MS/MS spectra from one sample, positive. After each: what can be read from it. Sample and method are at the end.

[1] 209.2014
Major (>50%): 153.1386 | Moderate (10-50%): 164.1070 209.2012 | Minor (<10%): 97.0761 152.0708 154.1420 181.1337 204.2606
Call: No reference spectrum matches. Formula: undetermined. Small ions: 153.1386 C9H17N2+, 97.0761 C5H9N2+. Retention 518 s.

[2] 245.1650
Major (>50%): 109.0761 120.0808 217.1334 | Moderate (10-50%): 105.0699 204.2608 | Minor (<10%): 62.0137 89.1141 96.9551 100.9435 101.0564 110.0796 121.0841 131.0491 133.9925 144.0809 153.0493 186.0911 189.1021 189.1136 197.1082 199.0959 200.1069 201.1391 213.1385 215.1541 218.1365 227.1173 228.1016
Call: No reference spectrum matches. Formula: undetermined. Small ions: 144.0809 C10H10N+, 120.0808 C8H10N+, 109.0761 C6H9N2+, 105.0699 C8H9+. Retention 532 s.

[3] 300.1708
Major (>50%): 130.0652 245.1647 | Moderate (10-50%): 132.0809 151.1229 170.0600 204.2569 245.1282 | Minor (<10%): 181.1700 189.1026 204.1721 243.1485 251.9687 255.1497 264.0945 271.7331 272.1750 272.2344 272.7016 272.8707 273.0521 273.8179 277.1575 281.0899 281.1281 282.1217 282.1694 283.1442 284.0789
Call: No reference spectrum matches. Formula: undetermined. Small ions: 151.1229 C9H15N2+, 132.0809 C9H10N+, 130.0652 C9H8N+. Retention 593 s.

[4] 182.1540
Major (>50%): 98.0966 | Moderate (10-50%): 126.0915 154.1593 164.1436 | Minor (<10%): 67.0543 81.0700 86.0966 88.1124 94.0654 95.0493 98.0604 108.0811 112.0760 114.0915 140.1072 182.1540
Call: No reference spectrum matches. Formula: undetermined. Small ions: 164.1436 C11H18N+, 154.1593 C10H20N+, 140.1072 C8H14NO+, 126.0915 C7H12NO+, 98.0966 C6H12N+, 88.1124 C5H14N+. Retention 617 s.

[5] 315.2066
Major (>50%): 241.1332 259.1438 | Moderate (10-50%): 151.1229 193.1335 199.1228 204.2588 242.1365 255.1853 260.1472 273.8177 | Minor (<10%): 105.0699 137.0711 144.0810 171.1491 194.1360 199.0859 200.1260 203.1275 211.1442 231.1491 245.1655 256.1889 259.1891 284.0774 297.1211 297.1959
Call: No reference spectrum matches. Formula: undetermined. Small ions: 171.1491 C9H19N2O+, 151.1229 C9H15N2+, 144.0810 C10H10N+, 137.0711 C7H9N2O+, 105.0699 C8H9+. Retention 632 s.

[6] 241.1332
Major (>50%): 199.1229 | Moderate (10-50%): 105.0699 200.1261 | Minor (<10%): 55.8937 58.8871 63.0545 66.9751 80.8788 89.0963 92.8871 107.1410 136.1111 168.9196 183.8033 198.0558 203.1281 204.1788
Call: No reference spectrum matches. Formula: undetermined. Small ions: 105.0699 C8H9+, 89.0963 C5H13O+. Retention 633 s.

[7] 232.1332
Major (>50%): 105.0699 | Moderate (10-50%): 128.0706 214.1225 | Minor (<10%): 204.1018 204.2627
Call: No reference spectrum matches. Formula: undetermined. Small ions: 128.0706 C6H10NO2+, 105.0699 C8H9+. Retention 659 s.

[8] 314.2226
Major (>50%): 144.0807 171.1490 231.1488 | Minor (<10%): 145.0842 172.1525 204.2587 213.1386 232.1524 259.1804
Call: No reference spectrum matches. Formula: undetermined. Small ions: 144.0807 C10H10N+. Retention 662 s.

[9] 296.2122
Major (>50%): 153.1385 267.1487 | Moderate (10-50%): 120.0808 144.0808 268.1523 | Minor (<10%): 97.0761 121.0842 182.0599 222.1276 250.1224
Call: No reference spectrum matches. Formula: undetermined. Small ions: 144.0808 C10H10N+, 120.0808 C8H10N+. Retention 669 s.

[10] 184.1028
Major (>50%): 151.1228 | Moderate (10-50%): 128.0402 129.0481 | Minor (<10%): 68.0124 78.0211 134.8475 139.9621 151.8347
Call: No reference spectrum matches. Formula: undetermined. Small ions: 151.1228 C9H15N2+. Retention 678 s.

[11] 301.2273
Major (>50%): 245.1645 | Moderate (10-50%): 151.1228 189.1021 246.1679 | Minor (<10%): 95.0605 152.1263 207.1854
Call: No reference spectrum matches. Formula: undetermined. Small ions: 151.1228 C9H15N2+. Retention 689 s.

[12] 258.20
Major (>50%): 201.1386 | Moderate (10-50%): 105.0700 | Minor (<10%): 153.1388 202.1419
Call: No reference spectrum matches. Formula: undetermined. Small ions: 153.1388 C9H17N2+. Retention 705 s.

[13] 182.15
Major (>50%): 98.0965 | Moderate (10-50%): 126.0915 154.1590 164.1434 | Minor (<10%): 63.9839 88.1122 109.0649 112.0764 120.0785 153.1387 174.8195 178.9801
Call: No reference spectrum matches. Formula: undetermined. Small ions: 88.1122 C5H14N+. Retention 717 s.

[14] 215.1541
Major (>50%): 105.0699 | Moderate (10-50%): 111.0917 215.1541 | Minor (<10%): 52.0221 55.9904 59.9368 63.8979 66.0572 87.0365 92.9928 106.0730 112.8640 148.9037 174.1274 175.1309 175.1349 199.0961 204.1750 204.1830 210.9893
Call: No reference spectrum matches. Formula: undetermined. Small ions: 174.1274 C12H16N+, 111.0917 C6H11N2+, 105.0699 C8H9+. Retention 735 s.

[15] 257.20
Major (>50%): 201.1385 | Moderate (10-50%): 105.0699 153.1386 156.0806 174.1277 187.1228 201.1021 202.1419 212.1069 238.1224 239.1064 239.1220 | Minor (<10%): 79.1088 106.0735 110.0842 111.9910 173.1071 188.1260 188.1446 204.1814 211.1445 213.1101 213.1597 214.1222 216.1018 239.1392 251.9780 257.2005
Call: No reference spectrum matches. Formula: undetermined. Small ions: 174.1277 C12H16N+, 156.0806 C11H10N+, 153.1386 C9H17N2+, 105.0699 C8H9+. Retention 736 s.

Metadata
Species named by the depositors: Bacteria
MS platform: LTQ Orbitrap
Preparation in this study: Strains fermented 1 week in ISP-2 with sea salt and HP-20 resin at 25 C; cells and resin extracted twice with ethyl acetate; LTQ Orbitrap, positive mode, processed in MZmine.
This injection: method: LTQ Orbitrap positive mode; medium: ISP-2 broth with sea salt; strain: isolate KP122; material: fermentation extract (cells and resin, ethyl acetate)
Study: Using molecular networking for microbial secondary metabolite bioprocessing
Accession: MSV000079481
